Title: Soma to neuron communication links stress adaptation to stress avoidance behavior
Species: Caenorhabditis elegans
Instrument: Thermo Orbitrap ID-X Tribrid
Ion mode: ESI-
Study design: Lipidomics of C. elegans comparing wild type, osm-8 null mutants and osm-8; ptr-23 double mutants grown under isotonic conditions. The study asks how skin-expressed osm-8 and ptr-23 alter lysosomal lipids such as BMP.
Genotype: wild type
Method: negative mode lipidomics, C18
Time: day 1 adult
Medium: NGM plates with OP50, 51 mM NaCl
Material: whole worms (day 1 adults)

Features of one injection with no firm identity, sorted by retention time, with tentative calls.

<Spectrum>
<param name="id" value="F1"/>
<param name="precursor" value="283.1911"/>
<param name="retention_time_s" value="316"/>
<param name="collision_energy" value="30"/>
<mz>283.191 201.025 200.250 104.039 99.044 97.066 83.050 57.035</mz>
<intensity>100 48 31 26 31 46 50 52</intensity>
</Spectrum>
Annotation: Composition C16H27O4-; not identified further. This scan alone may not settle the call. The spectrum may be mixed.
Peak assignments: m/z 57.035 C3H5O-; m/z 83.050 C5H7O-; m/z 97.066 C6H9O-; m/z 99.044 C5H7O2-; m/z 283.191 C16H27O4- (precursor)
Chance of each structure for C16H28O4 [M-H]-: 4,4-dimethyl-2-nonyl-5-oxooxolane-3-carboxylic acid, CCCCCCCCCC1OC(=O)C(C)(C)C1C(=O)O, p=15%; none of these, p=85%

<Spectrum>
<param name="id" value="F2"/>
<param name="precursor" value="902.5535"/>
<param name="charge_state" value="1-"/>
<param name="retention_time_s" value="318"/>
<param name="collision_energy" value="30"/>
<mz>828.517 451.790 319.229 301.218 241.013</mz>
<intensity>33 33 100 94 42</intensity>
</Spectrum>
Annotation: Ion formula probably C50H81NO11P-. This scan alone may not settle the call.
Peak assignments: m/z 301.218 C20H29O2-; m/z 828.517 C47H75NO9P- (loss of C3H6O2)

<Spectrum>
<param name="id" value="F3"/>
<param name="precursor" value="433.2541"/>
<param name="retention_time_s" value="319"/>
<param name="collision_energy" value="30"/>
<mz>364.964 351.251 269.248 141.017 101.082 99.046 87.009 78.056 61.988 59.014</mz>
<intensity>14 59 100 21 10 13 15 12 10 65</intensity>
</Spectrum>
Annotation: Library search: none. No formula scored well. The spectrum may be mixed.

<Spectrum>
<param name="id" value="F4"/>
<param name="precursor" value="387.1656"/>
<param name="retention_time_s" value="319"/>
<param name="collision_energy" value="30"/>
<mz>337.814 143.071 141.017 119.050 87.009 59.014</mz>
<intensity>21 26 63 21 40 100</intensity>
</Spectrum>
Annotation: Ion formula probably C18H27O9-. This scan alone may not settle the call. The spectrum may be mixed.
Peak assignments: m/z 59.014 C2H3O2-; m/z 87.009 C3H3O3-; m/z 119.050 C8H7O-; m/z 143.071 C7H11O3-

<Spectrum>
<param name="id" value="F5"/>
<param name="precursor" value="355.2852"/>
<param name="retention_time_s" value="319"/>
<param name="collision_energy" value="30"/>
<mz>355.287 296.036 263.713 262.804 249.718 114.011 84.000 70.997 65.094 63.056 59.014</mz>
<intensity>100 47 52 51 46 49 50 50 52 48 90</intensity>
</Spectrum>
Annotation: Composition C21H39O4-; not identified further. This scan alone may not settle the call. Much of the strong signal is not assigned to this ion. The spectrum may be mixed.

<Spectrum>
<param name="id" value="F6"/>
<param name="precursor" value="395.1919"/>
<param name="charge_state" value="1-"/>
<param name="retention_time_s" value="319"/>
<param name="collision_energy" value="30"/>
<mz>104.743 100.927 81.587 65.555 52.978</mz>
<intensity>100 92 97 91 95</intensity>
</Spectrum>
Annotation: Ion formula probably C17H31O10-. Another ion of the same compound would help confirm this. Much of the strong signal is not assigned to this ion. The spectrum may be mixed.

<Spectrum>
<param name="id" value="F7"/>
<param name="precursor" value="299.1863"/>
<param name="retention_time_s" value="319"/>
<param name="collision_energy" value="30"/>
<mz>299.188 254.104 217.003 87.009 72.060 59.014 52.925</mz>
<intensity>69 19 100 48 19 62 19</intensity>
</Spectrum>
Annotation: Composition C16H27O5-; not identified further. Another ion of the same compound would help confirm this. The spectrum may be mixed.

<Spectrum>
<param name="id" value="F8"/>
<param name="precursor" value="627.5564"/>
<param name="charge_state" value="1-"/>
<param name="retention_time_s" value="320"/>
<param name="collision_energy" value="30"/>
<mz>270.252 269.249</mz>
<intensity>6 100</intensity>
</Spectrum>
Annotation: Ion formula probably C38H75O6-. This scan alone may not settle the call.
Peak assignments: m/z 269.249 C17H33O2-

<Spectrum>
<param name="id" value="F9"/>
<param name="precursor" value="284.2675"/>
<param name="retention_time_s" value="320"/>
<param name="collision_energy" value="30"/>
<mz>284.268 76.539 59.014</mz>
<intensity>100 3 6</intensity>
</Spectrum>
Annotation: Ion C18H35O2-, likely [M-H]- of C18H36O2; structure open. What was isolated is the M+1 isotope of that ion.

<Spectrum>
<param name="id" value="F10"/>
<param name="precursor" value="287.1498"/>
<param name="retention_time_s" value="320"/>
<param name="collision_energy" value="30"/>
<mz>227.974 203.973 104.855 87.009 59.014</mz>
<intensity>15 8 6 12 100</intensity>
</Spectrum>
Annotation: Ion formula probably C14H23O6-. The spectrum may be mixed.
Peak assignments: m/z 59.014 C2H3O2-; m/z 87.009 C3H3O3-

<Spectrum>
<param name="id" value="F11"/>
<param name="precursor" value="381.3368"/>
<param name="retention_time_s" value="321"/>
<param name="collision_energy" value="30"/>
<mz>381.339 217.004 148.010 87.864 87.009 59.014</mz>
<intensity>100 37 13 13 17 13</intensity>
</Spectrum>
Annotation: Ion formula probably C24H45O3-. This scan alone may not settle the call.

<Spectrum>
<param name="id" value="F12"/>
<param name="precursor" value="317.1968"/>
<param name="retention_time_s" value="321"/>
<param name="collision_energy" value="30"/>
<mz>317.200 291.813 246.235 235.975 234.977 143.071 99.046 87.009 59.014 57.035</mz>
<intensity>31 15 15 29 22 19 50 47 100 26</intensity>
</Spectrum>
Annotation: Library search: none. No formula scored well. The spectrum may be mixed.

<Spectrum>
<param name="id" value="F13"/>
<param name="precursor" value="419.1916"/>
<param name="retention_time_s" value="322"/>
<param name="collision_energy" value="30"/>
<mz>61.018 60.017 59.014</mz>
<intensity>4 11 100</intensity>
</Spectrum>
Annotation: Ion formula probably C19H31O10-. The spectrum may be mixed.
Peak assignments: m/z 59.014 C2H3O2-

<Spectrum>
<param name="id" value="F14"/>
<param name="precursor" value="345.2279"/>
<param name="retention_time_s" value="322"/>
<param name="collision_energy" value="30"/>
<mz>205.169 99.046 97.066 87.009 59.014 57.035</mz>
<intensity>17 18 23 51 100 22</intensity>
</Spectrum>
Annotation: Ion formula probably C18H33O6-. The spectrum may be mixed.
Peak assignments: m/z 57.035 C3H5O-; m/z 59.014 C2H3O2-; m/z 87.009 C3H3O3-; m/z 97.066 C6H9O-; m/z 99.046 C5H7O2-

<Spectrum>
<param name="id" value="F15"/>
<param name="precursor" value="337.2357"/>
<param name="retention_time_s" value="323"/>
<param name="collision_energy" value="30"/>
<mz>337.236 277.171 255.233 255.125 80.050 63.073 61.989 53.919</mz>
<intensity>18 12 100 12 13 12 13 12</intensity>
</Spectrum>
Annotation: Ion formula probably C18H34NaO4-. Another ion of the same compound would help confirm this.
Peak assignments: m/z 255.233 C16H31O2- (loss of C2H3NaO2); m/z 337.236 C18H34NaO4- (precursor)

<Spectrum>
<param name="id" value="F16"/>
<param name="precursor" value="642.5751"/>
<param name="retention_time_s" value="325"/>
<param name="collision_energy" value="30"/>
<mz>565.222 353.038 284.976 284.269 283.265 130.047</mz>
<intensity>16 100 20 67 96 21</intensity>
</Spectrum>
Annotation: Ion formula probably C39H77O6-. What was isolated is the M+1 isotope of that ion.

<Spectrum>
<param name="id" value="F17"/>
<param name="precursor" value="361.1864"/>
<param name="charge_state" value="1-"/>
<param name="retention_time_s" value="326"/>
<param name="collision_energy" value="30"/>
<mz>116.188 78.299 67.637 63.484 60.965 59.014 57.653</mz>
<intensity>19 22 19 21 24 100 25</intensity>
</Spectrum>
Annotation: Composition C17H29O8-; not identified further. This scan alone may not settle the call. Much of the strong signal is not assigned to this ion. The spectrum may be mixed.

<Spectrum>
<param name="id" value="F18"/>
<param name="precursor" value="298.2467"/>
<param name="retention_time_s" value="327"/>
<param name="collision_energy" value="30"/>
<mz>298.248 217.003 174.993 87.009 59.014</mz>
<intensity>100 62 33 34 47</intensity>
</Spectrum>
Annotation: Ion formula probably C18H33O3-. What was isolated is the M+1 isotope of that ion. The spectrum may be mixed.

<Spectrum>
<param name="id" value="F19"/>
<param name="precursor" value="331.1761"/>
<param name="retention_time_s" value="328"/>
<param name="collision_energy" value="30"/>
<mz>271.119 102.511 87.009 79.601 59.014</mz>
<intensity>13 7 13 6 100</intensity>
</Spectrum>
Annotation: Composition C16H27O7-; not identified further. The spectrum may be mixed.
Peak assignments: m/z 59.014 C2H3O2-; m/z 87.009 C3H3O3-; m/z 271.119 C13H19O6- (loss of C3H8O)

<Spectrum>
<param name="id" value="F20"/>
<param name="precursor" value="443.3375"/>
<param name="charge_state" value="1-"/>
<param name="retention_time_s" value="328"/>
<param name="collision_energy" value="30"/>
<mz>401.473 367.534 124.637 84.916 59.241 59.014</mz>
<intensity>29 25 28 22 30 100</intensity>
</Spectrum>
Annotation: Ion formula probably C25H47O6-. This scan alone may not settle the call. Much of the strong signal is not assigned to this ion. The spectrum may be mixed.

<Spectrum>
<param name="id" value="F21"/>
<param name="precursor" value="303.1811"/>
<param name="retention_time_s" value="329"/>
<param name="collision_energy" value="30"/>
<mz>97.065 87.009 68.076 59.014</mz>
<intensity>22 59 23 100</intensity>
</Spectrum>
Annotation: Ion formula probably C15H27O6-. The spectrum may be mixed.
Peak assignments: m/z 59.014 C2H3O2-; m/z 87.009 C3H3O3-; m/z 97.065 C6H9O-

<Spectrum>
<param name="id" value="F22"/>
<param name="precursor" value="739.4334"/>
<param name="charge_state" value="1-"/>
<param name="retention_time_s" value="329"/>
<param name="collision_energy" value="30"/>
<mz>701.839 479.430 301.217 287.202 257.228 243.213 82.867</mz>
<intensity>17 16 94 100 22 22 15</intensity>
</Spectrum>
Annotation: Likely the lipid PA 40:10 (C43H65O8P, [M-H]-).
Peak assignments: m/z 257.228 C19H29-; m/z 287.202 C19H27O2-; m/z 301.217 C20H29O2-

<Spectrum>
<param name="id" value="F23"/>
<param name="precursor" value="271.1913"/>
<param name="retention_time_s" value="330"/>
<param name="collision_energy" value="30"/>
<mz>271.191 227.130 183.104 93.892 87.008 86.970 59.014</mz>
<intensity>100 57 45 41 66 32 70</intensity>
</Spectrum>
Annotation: Composition C15H27O4-; not identified further. This scan alone may not settle the call. The spectrum may be mixed.

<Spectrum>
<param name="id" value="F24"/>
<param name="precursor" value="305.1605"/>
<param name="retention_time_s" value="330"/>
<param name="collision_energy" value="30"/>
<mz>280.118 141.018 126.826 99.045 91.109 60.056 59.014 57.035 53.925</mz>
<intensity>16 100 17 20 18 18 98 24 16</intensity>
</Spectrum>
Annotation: Ion formula probably C14H25O7-. Another ion of the same compound would help confirm this. The spectrum may be mixed.

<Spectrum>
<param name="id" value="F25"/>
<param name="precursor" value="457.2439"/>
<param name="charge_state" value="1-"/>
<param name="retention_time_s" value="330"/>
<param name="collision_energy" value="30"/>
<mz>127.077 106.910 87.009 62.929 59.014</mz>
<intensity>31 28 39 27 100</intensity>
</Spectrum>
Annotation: Ion formula probably C23H37O9-. The spectrum may be mixed.
Peak assignments: m/z 59.014 C2H3O2-; m/z 87.009 C3H3O3-; m/z 127.077 C7H11O2-

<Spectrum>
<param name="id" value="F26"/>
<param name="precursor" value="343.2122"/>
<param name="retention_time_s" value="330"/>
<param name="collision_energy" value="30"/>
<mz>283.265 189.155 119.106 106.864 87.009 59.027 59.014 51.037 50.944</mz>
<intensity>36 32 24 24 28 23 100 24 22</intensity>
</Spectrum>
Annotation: Ion formula probably C18H31O6-. This scan alone may not settle the call. Much of the strong signal is not assigned to this ion. The spectrum may be mixed.

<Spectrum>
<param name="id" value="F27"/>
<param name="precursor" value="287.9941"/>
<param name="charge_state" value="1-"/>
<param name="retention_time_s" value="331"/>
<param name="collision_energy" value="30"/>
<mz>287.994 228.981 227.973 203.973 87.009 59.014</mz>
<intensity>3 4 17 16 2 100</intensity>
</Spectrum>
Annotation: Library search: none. Tentative formulas, best first: C8H8N3O5P2- (88% of fragment height); C6H11NO8PS- (96% of fragment height). The first would be C8H9N3O5P2 as [M-H]-. Under C8H8N3O5P2-: peaks explained: 227.973 C6H4N3O3P2-, 203.973 C4H4N3O3P2-, 59.014 C2H3O2-. Precursor loses C2H4O2 to 227.973.

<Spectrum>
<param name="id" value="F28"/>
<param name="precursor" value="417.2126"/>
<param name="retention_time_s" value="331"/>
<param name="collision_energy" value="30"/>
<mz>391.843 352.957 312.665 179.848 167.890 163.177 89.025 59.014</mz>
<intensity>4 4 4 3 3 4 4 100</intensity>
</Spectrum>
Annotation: Ion formula probably C20H33O9-. The spectrum may be mixed.
Peak assignments: m/z 59.014 C2H3O2-

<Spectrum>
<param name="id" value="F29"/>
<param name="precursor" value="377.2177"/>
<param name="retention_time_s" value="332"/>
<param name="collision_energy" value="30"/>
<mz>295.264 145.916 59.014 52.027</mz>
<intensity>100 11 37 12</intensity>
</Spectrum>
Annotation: Ion formula probably C18H33O8-. This scan alone may not settle the call. Much of the strong signal is not assigned to this ion. The spectrum may be mixed.
